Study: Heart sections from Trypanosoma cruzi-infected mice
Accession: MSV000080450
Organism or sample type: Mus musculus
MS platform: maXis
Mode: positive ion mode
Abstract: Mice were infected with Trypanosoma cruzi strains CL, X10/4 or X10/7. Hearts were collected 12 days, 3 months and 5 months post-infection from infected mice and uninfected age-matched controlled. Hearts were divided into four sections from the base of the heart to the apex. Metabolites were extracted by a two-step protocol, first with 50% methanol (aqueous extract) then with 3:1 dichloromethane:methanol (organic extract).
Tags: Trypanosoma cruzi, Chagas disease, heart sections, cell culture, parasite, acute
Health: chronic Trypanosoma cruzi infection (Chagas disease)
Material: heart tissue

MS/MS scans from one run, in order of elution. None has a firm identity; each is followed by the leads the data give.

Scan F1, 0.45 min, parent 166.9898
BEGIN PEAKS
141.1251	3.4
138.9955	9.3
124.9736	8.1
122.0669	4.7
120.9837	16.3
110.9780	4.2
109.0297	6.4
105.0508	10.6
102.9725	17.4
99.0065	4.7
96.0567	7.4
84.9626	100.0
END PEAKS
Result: Likely inorganic or metal-containing ion. (p = 0.80)

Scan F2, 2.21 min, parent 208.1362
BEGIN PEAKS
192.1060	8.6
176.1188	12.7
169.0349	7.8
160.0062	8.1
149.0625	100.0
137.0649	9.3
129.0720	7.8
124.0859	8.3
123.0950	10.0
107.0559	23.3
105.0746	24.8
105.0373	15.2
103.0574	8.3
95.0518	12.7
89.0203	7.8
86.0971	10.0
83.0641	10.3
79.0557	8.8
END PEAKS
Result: Losses from the precursor: C3H9N to 149.0625. Low-mass fragments fit 86.0971 C5H12N+. Ranked ion formulas (unconfirmed): C9H22NO2S+ (score 0.17, explains 36%).

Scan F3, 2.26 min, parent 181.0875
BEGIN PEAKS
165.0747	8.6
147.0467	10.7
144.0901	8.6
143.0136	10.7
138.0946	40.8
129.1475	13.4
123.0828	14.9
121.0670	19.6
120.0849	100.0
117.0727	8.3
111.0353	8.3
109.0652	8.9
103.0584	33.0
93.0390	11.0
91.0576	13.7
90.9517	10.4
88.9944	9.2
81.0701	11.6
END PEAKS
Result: Losses from the precursor: C2H4O2 to 121.0670. Low-mass fragments fit 81.0701 C6H9+.

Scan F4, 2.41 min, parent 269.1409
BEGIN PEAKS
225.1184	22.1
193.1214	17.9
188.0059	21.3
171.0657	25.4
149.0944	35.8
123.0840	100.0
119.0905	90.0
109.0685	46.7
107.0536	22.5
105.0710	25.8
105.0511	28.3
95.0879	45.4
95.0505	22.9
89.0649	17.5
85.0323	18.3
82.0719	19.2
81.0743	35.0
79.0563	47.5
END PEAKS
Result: Best ion formula, uncertain: C14H21O5+. A better scan would help confirm this. Much of the strong signal is not assigned to this ion.

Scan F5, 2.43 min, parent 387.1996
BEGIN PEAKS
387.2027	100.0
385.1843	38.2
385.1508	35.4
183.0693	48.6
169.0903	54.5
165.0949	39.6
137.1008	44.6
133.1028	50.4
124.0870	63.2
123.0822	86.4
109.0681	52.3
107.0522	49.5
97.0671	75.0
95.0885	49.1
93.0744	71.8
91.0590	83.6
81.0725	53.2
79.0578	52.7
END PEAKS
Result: Not annotated.

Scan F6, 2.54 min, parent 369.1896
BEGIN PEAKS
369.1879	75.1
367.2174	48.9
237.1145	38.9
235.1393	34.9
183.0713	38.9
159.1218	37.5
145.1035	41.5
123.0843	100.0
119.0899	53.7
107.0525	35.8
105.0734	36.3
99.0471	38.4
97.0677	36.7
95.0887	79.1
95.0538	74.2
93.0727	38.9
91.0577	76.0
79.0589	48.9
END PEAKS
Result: Best ion formula, uncertain: C19H29O7+. A better scan would help confirm this. Much of the strong signal is not assigned to this ion.

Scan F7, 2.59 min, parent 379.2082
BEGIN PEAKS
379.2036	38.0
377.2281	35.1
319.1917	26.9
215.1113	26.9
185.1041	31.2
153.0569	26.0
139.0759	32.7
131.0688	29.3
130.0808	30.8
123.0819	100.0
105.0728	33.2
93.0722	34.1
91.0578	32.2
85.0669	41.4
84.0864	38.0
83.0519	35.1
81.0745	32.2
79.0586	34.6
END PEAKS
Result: Not annotated.

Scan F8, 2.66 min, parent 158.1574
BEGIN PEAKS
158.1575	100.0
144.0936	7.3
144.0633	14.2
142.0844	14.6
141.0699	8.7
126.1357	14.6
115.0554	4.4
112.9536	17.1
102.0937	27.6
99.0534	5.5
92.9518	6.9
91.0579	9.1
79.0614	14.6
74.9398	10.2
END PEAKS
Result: Losses from the precursor: C4H8 to 102.0937.
